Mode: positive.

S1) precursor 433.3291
107.0806; 21.3
109.0961; 23.2
119.0855; 44.1 C9H11+
123.1140; 21.2
131.0841; 18.2 C10H11+
133.1041; 24.9
145.1013; 34.3 C11H13+
147.1175; 35.3 C11H15+
157.1027; 31.9
159.1158; 50.0 C12H15+
161.1289; 30.2
171.1191; 24.5
173.1337; 44.8 C13H17+
175.1473; 25.7 C13H19+
183.1173; 18.6 C14H15+
185.1316; 33.0 C14H17+
187.1445; 46.0
189.1602; 27.3
199.1464; 62.5 C15H19+
201.1633; 31.1 C15H21+
213.1625; 61.8 C16H21+
215.1781; 42.5 C16H23+
225.1628; 19.2 C17H21+
227.1692; 20.4
229.1968; 24.1 C17H25+
239.1776; 19.5
241.2001; 20.2
253.1945; 100.0
254.1981; 36.5
255.2099; 45.9 C19H27+
281.2251; 95.3
282.2236; 18.4
283.2433; 18.7 C21H31+
295.2354; 22.7
397.3093; 95.4 C27H41O2+ (loss of 2 H2O)
415.3177; 72.1 C27H43O3+ (loss of H2O)
Assignment: Composition C27H45O4+; not identified further. Class: Steroids and steroid derivatives. Confidence 1.00. RT = 243 s

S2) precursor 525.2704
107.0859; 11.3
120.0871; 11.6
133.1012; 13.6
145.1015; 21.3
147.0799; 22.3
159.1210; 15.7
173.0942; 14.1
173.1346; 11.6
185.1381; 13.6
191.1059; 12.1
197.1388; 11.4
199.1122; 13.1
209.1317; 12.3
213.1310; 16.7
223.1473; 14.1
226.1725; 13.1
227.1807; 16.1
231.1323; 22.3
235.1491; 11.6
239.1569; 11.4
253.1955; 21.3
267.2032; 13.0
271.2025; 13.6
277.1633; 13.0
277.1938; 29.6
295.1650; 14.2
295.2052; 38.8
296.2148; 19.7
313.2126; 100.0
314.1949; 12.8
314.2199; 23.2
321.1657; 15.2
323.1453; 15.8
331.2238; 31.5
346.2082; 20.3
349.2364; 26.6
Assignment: Tentative composition C27H41O10+. RT = 229 s

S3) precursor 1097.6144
397.3080; 10.2 C27H41O2+
415.3183; 87.6 C27H43O3+
416.3218; 27.2
417.3246; 4.3
433.3289; 100.0 C27H45O4+
434.3327; 30.0
435.3359; 5.1
451.3396; 28.2
452.3432; 8.1
469.3504; 28.7
470.3540; 8.7
495.2765; 11.0
513.2859; 21.1
514.2906; 6.4
531.2967; 14.2
532.3013; 4.3
549.3083; 11.4
919.6884; 6.4
937.7002; 24.8
938.7028; 15.3
939.7061; 4.8
999.6459; 4.1 C54H95O14S+ (loss of H2O4S)
1017.6567; 18.8 C54H97O15S+ (loss of SO3)
1018.6595; 11.2
1019.6609; 5.0
Assignment: Tentative composition C54H97O18S2+. Confidence 0.69. RT = 237 s

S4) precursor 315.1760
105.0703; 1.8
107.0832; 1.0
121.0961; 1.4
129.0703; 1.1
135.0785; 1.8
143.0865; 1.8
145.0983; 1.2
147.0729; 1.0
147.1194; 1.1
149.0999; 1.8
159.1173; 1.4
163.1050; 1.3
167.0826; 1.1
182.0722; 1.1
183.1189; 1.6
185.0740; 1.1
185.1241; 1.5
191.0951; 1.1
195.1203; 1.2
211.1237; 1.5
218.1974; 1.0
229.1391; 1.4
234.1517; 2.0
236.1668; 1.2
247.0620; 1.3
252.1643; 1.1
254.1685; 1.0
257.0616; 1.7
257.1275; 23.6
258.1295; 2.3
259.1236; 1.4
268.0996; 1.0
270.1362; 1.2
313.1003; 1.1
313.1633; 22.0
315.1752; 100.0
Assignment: By mass alone: 159.1173 C12H15+, 121.0961 C4H13N2O2+, 105.0703 C8H9+. RT = 217 s

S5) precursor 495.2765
105.0692; 9.9 C8H9+
107.0844; 10.7 C8H11+
109.0996; 12.5 C8H13+
133.0995; 12.0 C10H13+
135.1153; 16.7 C10H15+
143.0841; 9.3 C11H11+
145.0977; 15.1
147.1178; 30.9 C11H15+
157.0993; 11.1 C12H13+
159.1146; 28.1
161.1290; 20.1
171.1173; 16.1 C13H15+
173.1299; 16.6
185.1331; 18.2 C14H17+
187.1485; 26.3 C14H19+
199.1464; 21.4 C15H19+
201.1624; 13.5 C15H21+
211.1471; 14.9 C16H19+
213.1647; 27.0
215.1799; 21.0 C16H23+
225.1666; 16.0 C14H25S+
227.1761; 17.1
229.1975; 10.8 C14H29S+
241.1933; 14.8 C18H25+
253.1942; 100.0 C19H25+
254.1958; 25.3
255.2063; 23.5
281.2250; 53.4 C21H29+
282.2253; 10.3
295.2325; 12.2
349.2884; 9.4
379.2925; 19.0
397.3110; 77.8 C27H41O2+ (loss of H2O4S)
398.3143; 26.4
415.3188; 94.4 C27H43O3+ (loss of SO3)
416.3250; 35.5
Assignment: C27H43O6S+; most likely C27H46O8S as [M+H-2H2O]+. No structure assigned. Class: Steroids and steroid derivatives. Confidence 0.79. RT = 242 s.
Chance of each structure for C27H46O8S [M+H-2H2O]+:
  8% CC(CCC1OCC1COS(=O)(=O)O)C1CCC2C3C(O)CC4CC(O)CCC4(C)C3CC(O)C12C (in silico)
  3% CC(COS(=O)(=O)O)C(=O)CCC(C)C1CCC2C3C(O)CC4CC(O)CCC4(C)C3CC(O)C12C (in silico)
  89% not listed

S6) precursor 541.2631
105.0662; 5.3
131.0852; 5.8 C10H11+
141.0170; 10.5 C6H5O4+
175.1102; 8.7 C12H15O+
249.1499; 4.0 C15H21O3+
269.1887; 4.8 C19H25O+
275.1780; 4.1 C21H23+
293.1892; 9.1 C21H25O+
311.1985; 22.4 C21H27O2+
312.2033; 4.3
329.2081; 100.0 C21H29O3+
330.2126; 28.5
331.2128; 5.7
347.2193; 16.8 C21H31O4+
348.2250; 4.0
505.2408; 17.3 C27H37O9+ (loss of 2 H2O)
506.2443; 5.2
Assignment: C27H41O11+; most likely C27H40O11 as [M+H]+. No structure assigned. Class: Steroids and steroid derivatives. Confidence 0.83. RT = 222 s.
Chance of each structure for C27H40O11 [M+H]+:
  31% Tetrahydroaldosterone-3-glucuronide, CC12CCC(OC3OC(C(=O)O)C(O)C(O)C3O)CC1CCC1C2C2CC3(C(O)O2)C(C(=O)CO)CCC13
  69% not listed

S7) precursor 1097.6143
253.1971; 4.3
397.3084; 12.3 C27H41O2+
415.3193; 100.0
416.3215; 25.5
417.3264; 4.1
433.3295; 98.8 C27H45O4+
434.3311; 27.1
435.3343; 4.5
451.3434; 24.8
452.3432; 5.8
469.3513; 23.7
470.3534; 7.6
495.2753; 8.8
513.2886; 15.8
514.2889; 6.7
531.2951; 11.3
549.3027; 6.5
937.7007; 12.3
938.6988; 6.7
1017.6634; 5.2 C54H97O17+ (loss of OS2)
Assignment: Tentative composition C54H97O18S2+. Confidence 0.69. RT = 270 s

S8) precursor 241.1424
95.0514; 5.6
105.0661; 13.8
107.0462; 21.1
107.0843; 13.6 C8H11+
108.0555; 5.6
109.0624; 11.1
117.0673; 19.0
119.0872; 11.2
121.0640; 100.0 C8H9O+
122.0674; 9.8
128.0576; 8.1
129.0670; 8.0
130.0679; 5.6
131.0529; 7.9
131.0835; 32.1
132.0882; 8.4
133.0972; 10.4
135.0795; 7.6 C9H11O+
135.1150; 11.3
141.0700; 24.2 C11H9+
143.0847; 15.1 C11H11+ (loss of C2H10O4)
144.0911; 8.8
145.0639; 10.8 C10H9O+ (loss of C3H12O3)
145.1003; 39.2 C11H13+ (loss of C2H8O4)
149.0974; 6.2 C10H13O+ (loss of C3H8O3)
154.0772; 19.7
157.0998; 7.6 C12H13+ (loss of CH8O4)
159.0750; 9.3
159.1141; 35.0
160.1238; 8.5
163.1092; 7.2
169.0992; 31.1
177.1262; 22.5 C12H17O+ (loss of CH2O2 + H2O)
187.1104; 52.3 C13H15O+ (loss of 3 H2O)
188.1142; 10.1
205.1203; 21.0 C13H17O2+ (loss of 2 H2O)
Assignment: C13H21O4+; most likely C13H20O4 as [M+H]+. No structure assigned. Confidence 0.78. RT = 266 s

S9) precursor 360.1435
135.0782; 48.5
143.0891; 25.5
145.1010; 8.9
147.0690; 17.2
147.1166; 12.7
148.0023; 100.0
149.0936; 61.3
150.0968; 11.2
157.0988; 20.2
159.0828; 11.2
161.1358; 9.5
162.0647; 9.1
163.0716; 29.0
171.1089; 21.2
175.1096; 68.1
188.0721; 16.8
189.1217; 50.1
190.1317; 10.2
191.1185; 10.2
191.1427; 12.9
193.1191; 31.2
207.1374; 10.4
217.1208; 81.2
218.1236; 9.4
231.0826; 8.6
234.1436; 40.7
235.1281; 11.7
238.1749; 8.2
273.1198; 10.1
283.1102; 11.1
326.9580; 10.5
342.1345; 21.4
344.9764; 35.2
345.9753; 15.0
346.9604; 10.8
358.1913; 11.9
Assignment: Composition C16H26NO6S+; not identified further. This scan alone may not settle the call. Some main peaks are unassigned, so the spectrum may be mixed. RT = 224 s

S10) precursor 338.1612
96.0733; 4.6
105.0695; 4.6 C8H9+
107.0831; 11.1
108.0110; 9.0 C2H6NO2S+
110.0965; 7.0 C7H12N+
111.0789; 8.4 C7H11O+
121.0975; 5.6
126.0202; 100.0 C2H8NO3S+
127.0242; 6.3
128.0171; 6.1 C5H6NOS+
149.1320; 25.5 C11H17+
150.1389; 4.5
159.1202; 7.1 C9H19S+
166.1556; 32.0
167.1508; 9.5
194.1555; 4.2 C12H20NO+
195.1417; 8.5
196.1715; 7.8
209.0396; 11.6
212.1627; 19.8 C12H22NO2+
213.1632; 5.0
235.0596; 5.4
236.1629; 6.2 C14H22NO2+
238.1791; 25.3 C14H24NO2+ (loss of H4O4S)
256.1907; 6.9 C14H26NO3+ (loss of H2O3S)
274.1006; 6.9
274.1467; 36.1 C13H24NO3S+ (loss of CH2O2 + H2O)
276.1393; 11.4
302.1375; 83.3
303.1394; 11.3
304.1176; 4.1
320.1396; 5.8
Assignment: C14H28NO6S+; most likely C14H27NO6S as [M+H]+. No structure assigned. Confidence 0.82. RT = 223 s

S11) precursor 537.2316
113.0105; 9.0
113.0234; 13.6 C5H5O3+
131.0310; 9.6
135.0764; 12.3
141.0196; 18.6 C6H5O4+
147.0806; 40.6 C10H11O+
159.0226; 11.0
159.0820; 11.3
161.0957; 30.0 C11H13O+
171.0771; 24.8
187.1066; 12.3
196.1711; 17.5
211.1153; 9.6 C8H19O6+
214.1763; 29.4
221.1267; 10.7
237.1255; 21.3 C17H17O+
239.1451; 15.0
241.1601; 10.2 C17H21O+
265.1577; 17.9 C19H21O+
267.1754; 11.2 C19H23O+
273.1380; 8.6
289.1606; 15.5 C21H21O+
291.1724; 10.2 C21H23O+
297.1844; 18.9 C20H25O2+
299.1697; 14.8 C12H27O8+
301.1760; 10.0
307.1697; 23.0 C21H23O2+
309.1895; 10.2 C14H29O7+
325.1784; 52.7 C21H25O3+
327.1911; 27.2
343.1890; 100.0 C21H27O4+
344.1939; 25.5
345.1969; 32.1
346.2119; 10.6
361.1986; 10.2 C21H29O5+
363.2144; 22.9 C21H31O5+
Assignment: Tentative composition C27H37O11+. Confidence 0.87. RT = 216 s.
Chance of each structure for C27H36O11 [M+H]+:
  15% CC12C=CC(=O)C=C1CCC1C2C(O)CC2(C)C1CCC2(O)C(=O)COC1OC(C(=O)O)C(O)C(O)C1O
  9% Aldosterone 18-glucuronide, CC12CCC(=O)C=C1CCC1C2C2CC3(C(OC4OC(C(=O)O)C(O)C(O)C4O)O2)C(C(=O)CO)CCC13
  4% CC12CCC(=O)C=C1CCC1C2C2CC3(C(OC4C(O)OC(C(=O)O)C(O)C4O)O2)C(C(=O)CO)CCC13
  72% not listed

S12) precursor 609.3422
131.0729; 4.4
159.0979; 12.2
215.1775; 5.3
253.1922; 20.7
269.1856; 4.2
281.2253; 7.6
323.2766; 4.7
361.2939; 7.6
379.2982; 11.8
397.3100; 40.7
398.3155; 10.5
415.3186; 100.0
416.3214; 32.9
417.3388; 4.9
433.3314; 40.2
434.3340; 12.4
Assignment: Tentative composition C32H50NO10+. Class: Steroids and steroid derivatives. The selected precursor is its M+1 isotope peak. Confidence 0.71. RT = 256 s

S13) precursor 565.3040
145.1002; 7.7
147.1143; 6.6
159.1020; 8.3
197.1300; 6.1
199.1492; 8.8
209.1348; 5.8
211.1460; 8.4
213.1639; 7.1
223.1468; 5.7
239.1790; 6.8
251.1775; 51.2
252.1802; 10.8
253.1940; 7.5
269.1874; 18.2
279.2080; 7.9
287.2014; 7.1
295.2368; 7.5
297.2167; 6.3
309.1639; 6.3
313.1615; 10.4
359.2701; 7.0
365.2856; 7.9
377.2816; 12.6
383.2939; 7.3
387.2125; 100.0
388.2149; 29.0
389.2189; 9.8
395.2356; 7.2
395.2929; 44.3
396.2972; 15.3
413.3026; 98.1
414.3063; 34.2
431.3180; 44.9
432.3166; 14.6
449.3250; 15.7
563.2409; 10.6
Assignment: Tentative composition C27H49O10S+. This ion alone may not settle the call. Some main peaks are unassigned, so the spectrum may be mixed. RT = 220 s

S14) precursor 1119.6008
313.2852; 6.2
415.3198; 10.9
416.3200; 4.0
433.3292; 12.2
434.3319; 7.2
451.3445; 4.3
455.3160; 5.8
469.3508; 7.1
473.3253; 70.6
474.3275; 23.8
489.3194; 5.3
491.2264; 5.9
491.3316; 100.0
492.3376; 39.3
493.3395; 7.0
553.2729; 4.4
566.3336; 4.6
571.2920; 57.9
572.2892; 14.7
573.2903; 6.5
587.2609; 5.1
593.2791; 4.0
959.6706; 7.4
960.6967; 7.5
1039.6388; 12.1 C54H96NaO15S+ (loss of SO3)
1040.6257; 8.4
1041.6321; 5.5 C53H94NaO18+ (loss of CH2S2)
Assignment: Tentative composition C54H96NaO18S2+. Class: Steroids and steroid derivatives. Confidence 0.74. RT = 268 s

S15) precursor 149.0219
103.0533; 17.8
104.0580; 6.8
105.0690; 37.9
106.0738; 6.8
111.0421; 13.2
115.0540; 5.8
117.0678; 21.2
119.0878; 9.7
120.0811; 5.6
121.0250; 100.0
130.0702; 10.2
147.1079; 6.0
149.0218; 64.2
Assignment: Composition C8H5O3+; not identified further. This scan alone may not settle the call. RT = 271 s

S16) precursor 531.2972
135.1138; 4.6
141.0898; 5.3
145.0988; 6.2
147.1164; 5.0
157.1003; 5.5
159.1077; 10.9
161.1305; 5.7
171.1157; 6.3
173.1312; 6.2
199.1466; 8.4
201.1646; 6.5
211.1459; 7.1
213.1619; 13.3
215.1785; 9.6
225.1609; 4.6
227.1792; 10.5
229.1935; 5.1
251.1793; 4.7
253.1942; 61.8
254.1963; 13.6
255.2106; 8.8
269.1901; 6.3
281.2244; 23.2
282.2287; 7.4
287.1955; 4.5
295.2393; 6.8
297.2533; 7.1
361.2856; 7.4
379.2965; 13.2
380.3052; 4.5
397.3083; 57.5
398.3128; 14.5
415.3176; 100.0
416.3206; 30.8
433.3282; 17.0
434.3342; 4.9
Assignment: Composition C27H47O8S+; not identified further. This scan alone may not settle the call. Some main peaks are unassigned, so the spectrum may be mixed. RT = 239 s

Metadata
Source given for the study: animalia
MS platform: maXis
Preparation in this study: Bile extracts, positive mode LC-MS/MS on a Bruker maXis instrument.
Method: positive mode LC-MS/MS, maXis
Material: bile
Study: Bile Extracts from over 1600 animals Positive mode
